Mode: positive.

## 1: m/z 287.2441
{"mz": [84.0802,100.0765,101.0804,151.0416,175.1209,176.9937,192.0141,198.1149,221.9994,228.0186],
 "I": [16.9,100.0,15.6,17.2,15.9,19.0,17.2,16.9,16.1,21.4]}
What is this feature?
By mass alone: 100.0765 C5H10NO+, 84.0802 C5H10N+. Elutes at 0.3 min.

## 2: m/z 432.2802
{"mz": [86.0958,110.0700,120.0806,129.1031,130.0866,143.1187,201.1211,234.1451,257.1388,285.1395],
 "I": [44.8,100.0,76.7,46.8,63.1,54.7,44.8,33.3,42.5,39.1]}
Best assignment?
The ion is C18H42NO10+. This scan alone may not settle the call. Some main peaks are unassigned, so the spectrum may be mixed. Elutes at 1.9 min.

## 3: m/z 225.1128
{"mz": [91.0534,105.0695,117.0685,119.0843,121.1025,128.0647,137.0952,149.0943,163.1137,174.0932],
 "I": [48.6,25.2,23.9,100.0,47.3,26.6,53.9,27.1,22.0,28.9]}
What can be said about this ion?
Tentative composition C12H17O4+. The call may need more than this one scan. Elutes at 2.0 min.

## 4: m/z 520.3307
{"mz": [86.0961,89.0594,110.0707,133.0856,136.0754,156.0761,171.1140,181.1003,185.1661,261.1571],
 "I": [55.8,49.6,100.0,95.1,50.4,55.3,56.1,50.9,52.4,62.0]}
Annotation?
Tentative composition C22H50NO12+. This scan alone may not settle the call. Some main peaks are unassigned, so the spectrum may be mixed. Elutes at 1.9 min.

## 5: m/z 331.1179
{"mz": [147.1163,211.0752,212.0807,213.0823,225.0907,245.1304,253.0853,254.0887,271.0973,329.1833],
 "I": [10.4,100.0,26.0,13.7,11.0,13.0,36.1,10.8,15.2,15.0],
 "label": ["C11H15+","C14H11O2+","","","C15H13O2+","","C16H13O3+ (loss of C2H6O3)","","C16H15O4+ (loss of C2H4O2)",""]}
Best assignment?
Tentative composition C18H19O6+. Elutes at 2.3 min.

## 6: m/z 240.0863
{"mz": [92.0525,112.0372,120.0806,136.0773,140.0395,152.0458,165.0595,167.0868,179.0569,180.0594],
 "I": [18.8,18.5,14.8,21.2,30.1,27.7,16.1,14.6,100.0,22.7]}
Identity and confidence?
Tentative composition C11H14NO5+. Elutes at 0.6 min.

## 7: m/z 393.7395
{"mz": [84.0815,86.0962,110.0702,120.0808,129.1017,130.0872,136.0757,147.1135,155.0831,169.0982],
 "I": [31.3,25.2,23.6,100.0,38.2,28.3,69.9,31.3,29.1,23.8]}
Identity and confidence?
By mass alone: 130.0872 C6H12NO2+, 120.0808 C8H10N+, 86.0962 C5H12N+, 84.0815 C5H10N+. Elutes at 1.8 min.

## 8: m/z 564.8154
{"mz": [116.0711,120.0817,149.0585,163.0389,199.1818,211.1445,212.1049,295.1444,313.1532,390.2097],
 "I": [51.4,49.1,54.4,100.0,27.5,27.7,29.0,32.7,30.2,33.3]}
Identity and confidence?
By mass alone: 120.0817 C8H10N+, 116.0711 C5H10NO2+. Elutes at 2.2 min.

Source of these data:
Source: Mus musculus
Instrument: impact
Sample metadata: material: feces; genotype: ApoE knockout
Dataset: ApoE-Knockout Mice Hypoxia Antibiotics
Repository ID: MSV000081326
